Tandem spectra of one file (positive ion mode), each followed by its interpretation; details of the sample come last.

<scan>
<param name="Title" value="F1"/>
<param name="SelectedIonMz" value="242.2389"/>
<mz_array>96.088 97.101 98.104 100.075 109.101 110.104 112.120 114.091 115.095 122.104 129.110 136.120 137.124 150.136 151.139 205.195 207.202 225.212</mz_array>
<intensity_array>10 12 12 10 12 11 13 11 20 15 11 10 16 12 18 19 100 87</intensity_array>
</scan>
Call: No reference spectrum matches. No formula scored well. Precursor loses NH3 to 225.212, H2O + NH3 to 207.202. tR 1065 s.

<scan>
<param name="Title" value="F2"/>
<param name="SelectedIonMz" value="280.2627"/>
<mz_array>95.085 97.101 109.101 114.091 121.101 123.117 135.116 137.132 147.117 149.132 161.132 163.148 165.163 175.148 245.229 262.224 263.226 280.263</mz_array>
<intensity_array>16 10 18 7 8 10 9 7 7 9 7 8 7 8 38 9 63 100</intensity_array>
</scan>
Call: The ion is C18H34NO+. tR 1091 s.

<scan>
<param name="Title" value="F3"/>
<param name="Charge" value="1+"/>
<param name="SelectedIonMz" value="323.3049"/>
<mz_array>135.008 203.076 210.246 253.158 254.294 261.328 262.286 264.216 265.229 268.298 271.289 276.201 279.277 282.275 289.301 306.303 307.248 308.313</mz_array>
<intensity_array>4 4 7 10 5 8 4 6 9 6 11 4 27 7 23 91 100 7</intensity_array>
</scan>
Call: Tentative composition C20H39N2O+. A better scan would help confirm this. Much of the strong signal is not assigned to this ion. tR 1170 s.

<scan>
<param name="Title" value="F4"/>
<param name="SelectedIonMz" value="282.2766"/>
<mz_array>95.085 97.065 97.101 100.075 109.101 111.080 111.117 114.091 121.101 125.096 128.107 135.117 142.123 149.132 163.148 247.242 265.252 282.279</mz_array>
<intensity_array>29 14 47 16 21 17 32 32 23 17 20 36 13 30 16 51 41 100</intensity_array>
<label>"C7H11+ loss of C11H25NO" "C6H9O+ loss of C12H27N" "C7H13+ loss of C11H23NO" "C5H10NO+ loss of C13H26" "C8H13+ loss of C10H23NO" "C7H11O+ loss of C11H25N" "C8H15+ loss of C10H21NO" "C6H12NO+ loss of C12H24" "C9H13+ loss of C9H23NO" "C8H13O+ loss of C10H23N" "C7H14NO+ loss of C11H22" "C10H15+ loss of C8H21NO" "C8H16NO+ loss of C10H20" "C11H17+ loss of C7H19NO" "" "C18H31+ loss of H2O + NH3" "C18H33O+ loss of NH3" "C18H36NO+ (precursor)"</label>
</scan>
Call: Tentatively the lipid FA 18:1 amide (C18H35NO, [M+H]+). tR 8 s.

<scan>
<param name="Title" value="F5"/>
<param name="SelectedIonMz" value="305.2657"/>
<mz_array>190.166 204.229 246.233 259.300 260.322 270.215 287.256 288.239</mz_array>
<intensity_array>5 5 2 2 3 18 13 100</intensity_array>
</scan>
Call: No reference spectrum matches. No formula scored well. Precursor loses NH3 to 288.239, H2O to 287.256. tR 1297 s.

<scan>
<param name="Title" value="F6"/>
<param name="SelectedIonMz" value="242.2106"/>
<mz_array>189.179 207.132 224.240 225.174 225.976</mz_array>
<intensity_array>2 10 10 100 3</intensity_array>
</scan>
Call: Tentative composition C14H28NO2+. tR 456 s.

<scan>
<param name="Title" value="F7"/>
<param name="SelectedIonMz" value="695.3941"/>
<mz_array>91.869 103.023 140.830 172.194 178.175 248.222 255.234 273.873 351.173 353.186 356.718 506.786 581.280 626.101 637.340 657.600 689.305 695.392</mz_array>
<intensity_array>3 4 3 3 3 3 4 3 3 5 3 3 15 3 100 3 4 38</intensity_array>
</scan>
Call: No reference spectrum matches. Formula candidates: C32H59N2O14+ (51% of fragment height). tR 1621 s.

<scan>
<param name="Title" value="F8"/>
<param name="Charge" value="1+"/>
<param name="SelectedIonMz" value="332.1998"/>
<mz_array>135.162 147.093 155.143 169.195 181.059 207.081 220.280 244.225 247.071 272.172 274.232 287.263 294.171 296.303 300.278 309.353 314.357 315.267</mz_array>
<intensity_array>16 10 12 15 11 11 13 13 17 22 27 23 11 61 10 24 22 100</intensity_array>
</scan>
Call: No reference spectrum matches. No formula scored well. Small ions: 169.195 C12H25+, 155.143 C10H19O+. tR 928 s.

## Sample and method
Organism or sample type: Homo sapiens
Instrument: LTQ Orbitrap Velos
Run details: time: 7 hours; method: lipidomics, positive mode; treatment: MERS-CoV delta35 mutant infection; material: Calu-3 2B4 cells
Dataset: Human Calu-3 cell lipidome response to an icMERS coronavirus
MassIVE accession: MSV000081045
